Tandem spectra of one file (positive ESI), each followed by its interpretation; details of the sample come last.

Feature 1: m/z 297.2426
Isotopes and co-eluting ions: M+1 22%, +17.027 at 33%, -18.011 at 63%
m/z 81.0706 = 234 "C6H9+" / 83.9367 = 94 / 95.0865 = 261 "C7H11+" / 97.0655 = 110 "C6H9O+" / 109.1014 = 249 "C8H13+" / 115.9615 = 119 / 135.1175 = 105 "C10H15+" / 141.1276 = 113 "C9H17O+" / 228.9348 = 115 / 243.2112 = 218 "C18H27+ (3 H2O lost)" / 251.2365 = 125 / 261.2222 = 240 "C18H29O+ (2 H2O lost)" / 279.2319 = 999 / 297.2427 = 127 "C18H33O3+ (precursor)"
Interpretation: Ion formula C18H33O3+; adduct and structure open. (p = 1.00). RT = 141 s CE 25.

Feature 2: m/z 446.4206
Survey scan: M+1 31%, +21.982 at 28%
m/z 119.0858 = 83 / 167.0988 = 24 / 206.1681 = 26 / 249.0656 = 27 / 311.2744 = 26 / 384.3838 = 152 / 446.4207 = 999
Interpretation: Ion formula C26H56NO4+; adduct and structure open. This scan alone may not settle the call. RT = 142 s CE 25.

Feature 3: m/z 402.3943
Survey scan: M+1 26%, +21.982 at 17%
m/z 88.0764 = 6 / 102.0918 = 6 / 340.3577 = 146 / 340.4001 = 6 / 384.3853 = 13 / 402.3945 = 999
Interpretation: Ion formula C24H52NO3+; adduct and structure open. RT = 143 s CE 25.

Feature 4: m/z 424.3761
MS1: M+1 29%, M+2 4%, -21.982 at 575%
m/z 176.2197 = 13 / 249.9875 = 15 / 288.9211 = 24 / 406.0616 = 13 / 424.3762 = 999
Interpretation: Ion formula C24H51NNaO3+; adduct and structure open. This ion alone may not settle the call. RT = 143 s CE 25.

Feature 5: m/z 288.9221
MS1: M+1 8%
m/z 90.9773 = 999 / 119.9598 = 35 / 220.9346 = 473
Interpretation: Reads as inorganic or metal-containing ion. This scan alone may not settle the call. (p = 0.78). RT = 143 s CE 25.

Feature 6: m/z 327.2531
m/z 89.0602 = 450 / 95.0859 = 492 "C7H11+" / 97.1019 = 376 "C7H13+" / 109.1008 = 394 "C8H13+" / 122.0222 = 329 / 127.1119 = 688 "C8H15O+" / 268.9426 = 326 / 282.3140 = 422 / 286.0621 = 329 / 310.3462 = 960 / 327.2527 = 999 "C19H35O4+ (precursor)"
Interpretation: Ion formula C19H35O4+; adduct and structure open. This scan alone may not settle the call. (p = 0.98) The spectrum may be mixed. RT = 144 s CE 25.

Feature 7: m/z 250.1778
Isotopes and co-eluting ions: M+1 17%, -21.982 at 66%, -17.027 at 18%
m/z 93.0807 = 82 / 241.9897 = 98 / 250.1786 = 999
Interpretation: Ion formula C13H25NNaO2+; adduct and structure open. This ion alone may not settle the call. RT = 144 s CE 25.

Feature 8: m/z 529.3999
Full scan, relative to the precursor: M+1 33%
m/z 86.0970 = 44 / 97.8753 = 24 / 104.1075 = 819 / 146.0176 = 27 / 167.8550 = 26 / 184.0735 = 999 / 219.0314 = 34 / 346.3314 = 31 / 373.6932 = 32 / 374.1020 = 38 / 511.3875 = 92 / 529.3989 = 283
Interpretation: Candidate ion formulas, none certain: C32H53N2O4+ 0.94. If right, neutral C32H52N2O4, [M+H]+. If C32H53N2O4+: fragment formulas: 104.1075 C5H14NO+, 86.0970 C5H12N+. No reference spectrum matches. RT = 145 s CE 25.

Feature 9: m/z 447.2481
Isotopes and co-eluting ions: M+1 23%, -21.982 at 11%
m/z 148.9975 = 652 "C2H7NaO4P+" / 385.9599 = 165 / 403.8950 = 160 / 447.2495 = 999 "C20H41NaO7P+ (precursor)"
Interpretation: Ion formula probably C20H41NaO7P+. (p = 0.81). RT = 145 s CE 25.
Candidates for C20H41O7P [M+Na]+, with the chance of each: COP(=O)(OC)OCC(OCCC(C)CCCC(C)CCCC(C)C)C(=O)O, p=11% | something else, p=89%

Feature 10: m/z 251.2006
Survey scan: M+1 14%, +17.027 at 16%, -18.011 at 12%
m/z 81.0707 = 274 "C6H9+" / 93.0708 = 183 "C7H9+" / 95.0862 = 233 "C7H11+" / 107.0862 = 187 "C8H11+" / 109.1017 = 154 "C8H13+" / 113.0968 = 211 "C7H13O+" / 121.1018 = 245 "C9H13+" / 131.0858 = 115 "C10H11+" / 133.1013 = 162 "C10H13+" / 135.1176 = 121 "C10H15+" / 141.1280 = 117 "C9H17O+" / 149.1331 = 139 "C11H17+" / 159.1171 = 113 / 215.1798 = 431 "C16H23+ (2 H2O lost)" / 223.9774 = 183 / 233.1906 = 270 "C16H25O+ (H2O lost)" / 241.9872 = 888 / 251.2011 = 999 "C16H27O2+ (precursor)"
Interpretation: Ion formula C16H27O2+; adduct and structure open. (p = 0.91). RT = 147 s CE 25.

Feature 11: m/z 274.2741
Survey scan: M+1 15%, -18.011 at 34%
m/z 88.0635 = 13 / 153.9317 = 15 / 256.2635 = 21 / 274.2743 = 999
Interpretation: Ion formula probably C16H36NO2+. This scan alone may not settle the call. RT = 147 s CE 25.

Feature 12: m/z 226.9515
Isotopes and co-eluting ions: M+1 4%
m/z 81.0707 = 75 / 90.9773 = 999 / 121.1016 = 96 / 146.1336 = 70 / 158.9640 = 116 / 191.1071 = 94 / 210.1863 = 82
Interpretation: Reads as salt cluster ion (C3HO4F3Na3+). (p = 0.97). RT = 147 s CE 25.

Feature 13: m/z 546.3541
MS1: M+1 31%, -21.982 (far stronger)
m/z 86.0972 = 174 "C5H12N+" / 104.1074 = 999 "C5H14NO+" / 121.1049 = 64 / 146.9819 = 160 "C2H5NaO4P+" / 487.2803 = 949 "C23H45NaO7P+ (C3H9N lost)" / 546.3536 = 268 "C26H54NNaO7P+ (precursor)"
Interpretation: A weak lead: LPC 18:0, C26H54NO7P, [M+Na]+. (p = 0.62). RT = 147 s CE 25.

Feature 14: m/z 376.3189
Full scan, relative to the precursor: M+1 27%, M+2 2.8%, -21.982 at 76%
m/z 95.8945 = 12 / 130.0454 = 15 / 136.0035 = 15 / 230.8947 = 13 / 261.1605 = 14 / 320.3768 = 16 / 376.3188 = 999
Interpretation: Ion formula C22H43NNaO2+; adduct and structure open. This ion alone may not settle the call. RT = 148 s CE 25.

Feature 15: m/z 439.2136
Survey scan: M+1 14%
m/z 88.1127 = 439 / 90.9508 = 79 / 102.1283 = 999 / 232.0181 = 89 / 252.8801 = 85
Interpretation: Fragments with one fitting formula: 102.1283 C6H16N+, 88.1127 C5H14N+. No confident formula. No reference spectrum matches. RT = 149 s CE 25.

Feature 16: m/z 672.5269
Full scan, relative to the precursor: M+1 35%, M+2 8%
m/z 85.1018 = 159 "C6H13+" / 89.0603 = 999 "C4H9O2+" / 97.0841 = 192 / 133.0859 = 670 "C6H13O3+" / 347.9630 = 150 / 373.0142 = 151 / 503.0289 = 151 / 580.8069 = 373
Interpretation: Ion formula probably C34H74NO11+. (p = 0.55). RT = 151 s CE 25.
Candidates for C34H70O11 [M+NH4]+, with the chance of each: CCCCCCCCCCCCCCOCCOCCOCCOCCOCCOCCOCCOCCOCCOCCO, p=22% | CCCCCCCCOCCOCCOCCOCCOCCOCCOCCOCCOCCOCCOCCCCCC, p=3% | something else, p=75%

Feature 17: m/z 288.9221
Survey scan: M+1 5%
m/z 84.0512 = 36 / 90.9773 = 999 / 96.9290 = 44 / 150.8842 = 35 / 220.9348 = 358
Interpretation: Reads as inorganic or metal-containing ion. (p = 0.65). RT = 151 s CE 25.

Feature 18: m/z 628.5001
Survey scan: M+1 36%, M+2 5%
m/z 85.1020 = 204 "C6H13+" / 89.0602 = 999 "C4H9O2+" / 133.0862 = 898 "C6H13O3+" / 177.1120 = 225 "C8H17O4+"
Interpretation: [M+NH4]+ of C32H66O10; a weak lead is CCCCCCCCCCCCCCOCCOCCOCCOCCOCCOCCOCCOCCOCCO or something close to it. Class: Organooxygen compounds. (p = 0.65). RT = 153 s CE 25.
Candidates for C32H66O10 [M+NH4]+, with the chance of each: CCCCCCCCCCCCCCOCCOCCOCCOCCOCCOCCOCCOCCOCCO, p=65% | something else, p=35%

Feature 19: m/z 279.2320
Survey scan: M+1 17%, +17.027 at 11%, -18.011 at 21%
m/z 80.9485 = 999 / 81.0705 = 319 "C6H9+" / 95.0862 = 325 "C7H11+" / 107.0859 = 237 "C8H11+" / 109.1012 = 199 "C8H13+" / 119.0856 = 138 "C9H11+" / 121.1015 = 200 "C9H13+" / 135.0809 = 165 "C9H11O+" / 243.2100 = 176 / 279.2317 = 920 "C18H31O2+ (precursor)"
Interpretation: Ion formula C18H31O2+; adduct and structure open. (p = 1.00). RT = 154 s CE 25.

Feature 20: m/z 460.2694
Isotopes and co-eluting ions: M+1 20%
m/z 119.0860 = 999 "C9H11+" / 128.1386 = 114 / 135.0806 = 287 "C9H11O+" / 177.0062 = 112
Interpretation: Ion formula probably C26H38NO6+. This scan alone may not settle the call. (p = 0.78). RT = 154 s CE 25.

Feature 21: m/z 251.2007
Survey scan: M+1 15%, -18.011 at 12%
m/z 81.0705 = 187 "C6H9+" / 85.0657 = 122 "C5H9O+" / 93.0705 = 219 "C7H9+" / 95.0861 = 273 "C7H11+" / 97.0654 = 239 "C6H9O+" / 99.0812 = 111 "C6H11O+" / 109.1014 = 152 "C8H13+" / 119.0859 = 126 "C9H11+" / 121.1017 = 170 "C9H13+" / 133.1014 = 252 "C10H13+" / 135.0802 = 136 "C9H11O+" / 135.1171 = 113 "C10H15+" / 149.1329 = 141 "C11H17+" / 215.1792 = 252 / 223.9773 = 231 / 233.1906 = 211 "C16H25O+ (H2O lost)" / 241.9871 = 831 / 251.2007 = 999 "C16H27O2+ (precursor)"
Interpretation: Ion formula C16H27O2+; adduct and structure open. (p = 0.91). RT = 155 s CE 25.

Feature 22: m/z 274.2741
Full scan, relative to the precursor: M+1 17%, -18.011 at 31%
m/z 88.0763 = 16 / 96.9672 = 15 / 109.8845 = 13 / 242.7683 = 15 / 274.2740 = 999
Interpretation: Ion formula C16H36NO2+; adduct and structure open. RT = 155 s CE 25.

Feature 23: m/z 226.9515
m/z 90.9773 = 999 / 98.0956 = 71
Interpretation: Reads as salt cluster ion (C3HO4F3Na3+). This scan alone may not settle the call. (p = 0.95). RT = 155 s CE 25.

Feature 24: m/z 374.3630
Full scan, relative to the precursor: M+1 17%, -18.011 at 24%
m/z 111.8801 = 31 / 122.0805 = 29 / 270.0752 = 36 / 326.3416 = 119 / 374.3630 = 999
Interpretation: Ion formula probably C22H48NO3+. This scan alone may not settle the call. RT = 156 s CE 25.

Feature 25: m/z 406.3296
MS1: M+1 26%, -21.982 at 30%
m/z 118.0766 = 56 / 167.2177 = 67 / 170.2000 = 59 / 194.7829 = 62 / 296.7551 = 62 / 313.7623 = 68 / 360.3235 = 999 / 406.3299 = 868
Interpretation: Ion formula probably C23H45NNaO3+. This scan alone may not settle the call. RT = 157 s CE 25.

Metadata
Source: Homo sapiens
Mass spectrometer: Thermo Q Exactive Orbitrap
Run details: medium: DMEM with 10% fetal bovine serum; strain: RCC4; genotype: STBD1 knockdown (shSTBD1); extract: methanol-chloroform lipid extraction; method: positive ion mode; material: renal cancer cells
Project: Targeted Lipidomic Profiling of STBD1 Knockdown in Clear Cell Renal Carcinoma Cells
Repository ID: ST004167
